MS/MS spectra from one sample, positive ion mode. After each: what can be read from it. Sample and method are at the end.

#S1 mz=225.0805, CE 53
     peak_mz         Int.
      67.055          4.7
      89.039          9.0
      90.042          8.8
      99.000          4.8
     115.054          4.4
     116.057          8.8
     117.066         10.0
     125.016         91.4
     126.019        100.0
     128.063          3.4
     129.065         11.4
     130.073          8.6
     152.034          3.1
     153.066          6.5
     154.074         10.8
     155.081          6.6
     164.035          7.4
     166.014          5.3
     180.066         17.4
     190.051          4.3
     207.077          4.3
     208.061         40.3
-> Unknown. The spectrum may be mixed. Eluted at 220 s.

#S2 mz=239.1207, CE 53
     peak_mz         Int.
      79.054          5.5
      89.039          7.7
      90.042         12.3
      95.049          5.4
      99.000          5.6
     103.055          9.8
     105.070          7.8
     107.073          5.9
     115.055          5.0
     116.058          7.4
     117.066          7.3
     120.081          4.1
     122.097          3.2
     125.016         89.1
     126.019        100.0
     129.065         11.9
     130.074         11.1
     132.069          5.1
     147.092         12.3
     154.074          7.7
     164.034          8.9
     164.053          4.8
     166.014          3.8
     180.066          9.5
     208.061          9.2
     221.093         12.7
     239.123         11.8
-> Tentative composition C12H19N2OS+. This ion alone may not settle the call. Much of the strong signal is not assigned to this ion. The spectrum may be mixed. Eluted at 273 s.

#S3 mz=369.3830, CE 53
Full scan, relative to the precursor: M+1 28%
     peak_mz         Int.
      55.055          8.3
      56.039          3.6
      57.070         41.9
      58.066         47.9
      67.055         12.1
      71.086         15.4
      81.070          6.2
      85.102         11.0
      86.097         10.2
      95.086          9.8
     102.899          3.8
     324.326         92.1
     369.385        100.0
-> Likely Stearamidopropyl dimethylamine, CCCCCCCCCCCCCCCCCC(=O)NCCCN(C)C or a close isomer (C23H48N2O, [M+H]+). Estimated probability 0.71. Eluted at 279 s.
Candidates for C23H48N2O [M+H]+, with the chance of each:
  Stearamidopropyl dimethylamine, CCCCCCCCCCCCCCCCCC(=O)NCCCN(C)C: 71%
  N-[3-(dimethylamino)propyl]-16-methylheptadecanamide, CC(C)CCCCCCCCCCCCCCC(=O)NCCCN(C)C: 10%
  something else: 19%
Peak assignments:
  55.055: C4H7+
  57.070: C4H9+
  58.066: C3H8N+
  67.055: C5H7+
  71.086: C5H11+
  81.070: C6H9+
  85.102: C6H13+
  86.097: C5H12N+
  95.086: C7H11+
  324.326: C21H42NO+ (C2H7N lost)
  369.385: C23H49N2O+ (precursor)

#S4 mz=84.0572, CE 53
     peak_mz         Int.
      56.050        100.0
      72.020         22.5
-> Tentative composition C3H6N3+. The spectrum may be mixed. Eluted at 282 s.

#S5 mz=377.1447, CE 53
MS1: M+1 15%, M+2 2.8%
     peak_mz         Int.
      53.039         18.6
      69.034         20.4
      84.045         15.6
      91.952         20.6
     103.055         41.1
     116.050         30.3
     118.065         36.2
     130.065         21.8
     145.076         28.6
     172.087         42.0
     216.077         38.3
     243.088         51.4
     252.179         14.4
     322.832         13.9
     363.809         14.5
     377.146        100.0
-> Likely Riboflavin, Cc1cc2nc3c(=O)[nH]c(=O)nc-3n(CC(O)C(O)C(O)CO)c2cc1C (C17H20N4O6, [M+H]+). Estimated probability 0.83. Eluted at 312 s.
Candidates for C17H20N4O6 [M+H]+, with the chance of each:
  Riboflavin, Cc1cc2nc3c(=O)[nH]c(=O)nc-3n(CC(O)C(O)C(O)CO)c2cc1C: 83%
  something else: 17%
Peak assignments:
  53.039: C4H5+
  69.034: C4H5O+
  84.045: C4H6NO+
  103.055: C8H7+
  116.050: C8H6N+
  118.065: C8H8N+
  130.065: C9H8N+
  145.076: C9H9N2+
  172.087: C10H10N3+
  216.077: C11H10N3O2+ (C6H11NO4 lost)
  243.088: C12H11N4O2+ (C5H10O4 lost)
  377.146: C17H21N4O6+ (precursor)

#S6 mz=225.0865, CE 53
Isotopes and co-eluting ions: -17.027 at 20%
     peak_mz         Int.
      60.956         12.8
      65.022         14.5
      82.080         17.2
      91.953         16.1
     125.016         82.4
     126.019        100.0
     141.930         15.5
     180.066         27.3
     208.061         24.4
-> Tentative composition C10H13N2O4+. Much of the strong signal is not assigned to this ion. Eluted at 326 s.

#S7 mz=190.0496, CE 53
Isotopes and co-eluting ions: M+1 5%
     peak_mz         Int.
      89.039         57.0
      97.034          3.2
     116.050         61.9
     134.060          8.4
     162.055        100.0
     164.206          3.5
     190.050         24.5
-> Likely Kynurenic acid, O=C(O)c1cc(=O)c2ccccc2[nH]1 (C10H7NO3, [M+H]+). Estimated probability 0.81. Eluted at 361 s.
Candidates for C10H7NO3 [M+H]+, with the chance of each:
  Kynurenic acid, O=C(O)c1cc(=O)c2ccccc2[nH]1: 81%
  8-hydroxy-2-quinolinecarboxylic acid, O=C(O)c1ccc2cccc(O)c2n1: 3%
  something else: 16%
Peak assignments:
  89.039: C7H5+ (C3H3NO3 lost)
  116.050: C8H6N+ (C2H2O3 lost)
  134.060: C8H8NO+ (C2O2 lost)
  162.055: C9H8NO2+ (CO lost)
  190.050: C10H8NO3+ (precursor)

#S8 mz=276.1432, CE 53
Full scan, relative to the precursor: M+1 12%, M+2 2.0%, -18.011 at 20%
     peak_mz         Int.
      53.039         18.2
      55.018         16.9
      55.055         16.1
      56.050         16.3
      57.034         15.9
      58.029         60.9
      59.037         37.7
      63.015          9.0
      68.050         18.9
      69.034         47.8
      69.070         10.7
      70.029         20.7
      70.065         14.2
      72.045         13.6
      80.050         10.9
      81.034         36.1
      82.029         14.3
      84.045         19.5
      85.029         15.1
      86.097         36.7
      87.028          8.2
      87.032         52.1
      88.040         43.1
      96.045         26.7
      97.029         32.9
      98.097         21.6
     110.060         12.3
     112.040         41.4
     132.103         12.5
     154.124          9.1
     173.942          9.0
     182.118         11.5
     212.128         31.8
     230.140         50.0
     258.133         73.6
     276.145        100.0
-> The ion is C12H22NO6+. Estimated probability 0.99. Eluted at 364 s.
Candidates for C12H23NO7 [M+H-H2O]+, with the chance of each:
  CC(C)CC(NC(C=O)C(O)C(O)C(O)CO)C(=O)O: 7%
  CCC(C)C(NC(C=O)C(O)C(O)C(O)CO)C(=O)O (in silico): 5%
  something else: 88%
Peak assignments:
  53.039: C4H5+
  55.018: C3H3O+
  55.055: C4H7+
  56.050: C3H6N+
  57.034: C3H5O+
  58.029: C2H4NO+
  68.050: C4H6N+
  69.034: C4H5O+
  69.070: C5H9+
  70.029: C3H4NO+
  70.065: C4H8N+
  72.045: C3H6NO+
  80.050: C5H6N+ (C7H16O6 lost)
  81.034: C5H5O+ (C7H17NO5 lost)
  82.029: C4H4NO+ (C8H18O5 lost)
  84.045: C4H6NO+ (C8H16O5 lost)
  85.029: C4H5O2+ (C8H17NO4 lost)
  86.097: C5H12N+ (C7H10O6 lost)
  88.040: C3H6NO2+ (C9H16O4 lost)
  96.045: C5H6NO+ (C7H16O5 lost)
  97.029: C5H5O2+ (C7H17NO4 lost)
  98.097: C6H12N+ (C6H10O6 lost)
  110.060: C6H8NO+ (C6H14O5 lost)
  112.040: C5H6NO2+ (C7H16O4 lost)
  132.103: C6H14NO2+ (C6H8O4 lost)
  182.118: C10H16NO2+ (C2H6O4 lost)
  212.128: C11H18NO3+ (CH2O2 + H2O lost)
  276.145: C12H22NO6+ (precursor)

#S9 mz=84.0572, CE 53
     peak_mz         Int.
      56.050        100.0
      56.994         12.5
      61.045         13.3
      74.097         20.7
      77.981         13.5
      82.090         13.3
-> Unknown. The spectrum may be mixed. Eluted at 427 s.

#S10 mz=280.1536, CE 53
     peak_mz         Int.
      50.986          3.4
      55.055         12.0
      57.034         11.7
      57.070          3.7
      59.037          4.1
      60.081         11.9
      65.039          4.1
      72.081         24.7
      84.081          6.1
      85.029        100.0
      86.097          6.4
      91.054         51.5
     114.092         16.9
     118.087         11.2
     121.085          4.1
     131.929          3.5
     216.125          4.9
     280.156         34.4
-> The ion is C15H22NO4+. This scan alone may not settle the call. Estimated probability 0.98. The spectrum may be mixed. Eluted at 441 s.
Peak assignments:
  55.055: C4H7+
  57.034: C3H5O+
  60.081: C3H10N+
  65.039: C5H5+
  72.081: C4H10N+
  84.081: C5H10N+ (C10H12O4 lost)
  85.029: C4H5O2+ (C11H17NO2 lost)
  86.097: C5H12N+ (C10H10O4 lost)
  91.054: C7H7+ (C8H15NO4 lost)
  114.092: C6H12NO+ (C9H10O3 lost)
  118.087: C5H12NO2+ (C10H10O2 lost)
  280.156: C15H22NO4+ (precursor)

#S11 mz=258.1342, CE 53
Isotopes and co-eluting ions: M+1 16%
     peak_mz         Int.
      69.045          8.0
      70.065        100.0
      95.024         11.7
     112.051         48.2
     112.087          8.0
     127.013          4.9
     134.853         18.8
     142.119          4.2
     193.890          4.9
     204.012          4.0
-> Unassigned. Eluted at 454 s.

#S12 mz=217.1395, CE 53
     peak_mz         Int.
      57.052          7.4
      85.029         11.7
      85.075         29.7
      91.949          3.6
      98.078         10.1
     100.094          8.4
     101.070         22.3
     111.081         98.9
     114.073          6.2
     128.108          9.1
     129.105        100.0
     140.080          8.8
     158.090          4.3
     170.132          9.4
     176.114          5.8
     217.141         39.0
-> Not annotated. Eluted at 484 s.

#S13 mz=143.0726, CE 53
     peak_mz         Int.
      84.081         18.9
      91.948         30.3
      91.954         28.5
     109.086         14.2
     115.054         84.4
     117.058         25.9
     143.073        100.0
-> Precursor loses H2S to 109.086. Eluted at 543 s.

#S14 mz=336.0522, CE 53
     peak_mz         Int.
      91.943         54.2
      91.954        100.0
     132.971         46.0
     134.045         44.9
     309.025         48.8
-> Likely inorganic or metal-containing ion. Estimated probability 0.65. Eluted at 592 s.

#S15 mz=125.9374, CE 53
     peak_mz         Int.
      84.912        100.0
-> Likely inorganic or metal-containing ion. Estimated probability 0.65. Eluted at 627 s.

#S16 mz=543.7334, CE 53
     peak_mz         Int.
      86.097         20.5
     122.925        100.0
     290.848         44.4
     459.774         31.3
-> Likely inorganic or metal-containing ion. Estimated probability 0.65. Eluted at 642 s.

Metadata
Sample origin: Rattus norvegicus
Mass spectrometer: Thermo Q Exactive Orbitrap
Material: serum
Time: 3 weeks treatment
Treatment: vehicle (saline)
Health: control (group housed)
Sample: chromatography: HILIC; SeQuant ZIC-HILIC (150 x 2.1mm,5um); group: Control
Project: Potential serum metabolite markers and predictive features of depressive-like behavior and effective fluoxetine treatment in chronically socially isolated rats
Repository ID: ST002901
